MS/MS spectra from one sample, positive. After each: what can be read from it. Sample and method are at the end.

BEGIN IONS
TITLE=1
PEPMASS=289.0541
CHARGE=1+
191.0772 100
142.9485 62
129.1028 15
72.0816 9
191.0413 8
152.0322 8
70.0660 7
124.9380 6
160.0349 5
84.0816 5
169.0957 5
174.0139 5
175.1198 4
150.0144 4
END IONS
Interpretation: Losses from the precursor: H3PO4 to 191.0772. Low-mass fragments fit 72.0816 C4H10N+, 70.0660 C4H8N+. Elutes at 0.6 min.

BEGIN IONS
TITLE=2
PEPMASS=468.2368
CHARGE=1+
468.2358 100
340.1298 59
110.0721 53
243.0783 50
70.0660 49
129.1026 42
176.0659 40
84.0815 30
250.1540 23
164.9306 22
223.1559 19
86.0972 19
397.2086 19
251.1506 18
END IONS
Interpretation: Low-mass fragments fit 129.1026 C6H13N2O+, 86.0972 C5H12N+, 84.0815 C5H10N+, 70.0660 C4H8N+. Commonly read as 86.0972 (leucine or isoleucine immonium), 84.0815 (lysine or pipecolate immonium), 70.0660 (proline immonium), though other structures fit. Ranked ion formulas (unconfirmed): C23H30N7O4+ (91% of fragment height). Elutes at 0.7 min.

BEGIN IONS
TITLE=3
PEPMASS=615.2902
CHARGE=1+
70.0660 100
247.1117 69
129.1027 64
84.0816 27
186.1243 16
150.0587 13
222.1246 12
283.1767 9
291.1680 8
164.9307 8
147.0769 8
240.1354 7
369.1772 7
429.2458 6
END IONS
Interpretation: Low-mass fragments fit 147.0769 C5H11N2O3+, 129.1027 C6H13N2O+, 84.0816 C5H10N+, 70.0660 C4H8N+. Commonly read as 84.0816 (lysine or pipecolate immonium), 70.0660 (proline immonium), though other structures fit. Elutes at 0.7 min.

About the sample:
Organism: Bifidobacterium longum
MS platform: Q Exactive
Sample: strain: ATCC 15697; extract: methanol-water 1:1; method: C18 reverse phase, positive ESI, Q Exactive; time: 6 h; treatment: no chemical mixture (control)
Title: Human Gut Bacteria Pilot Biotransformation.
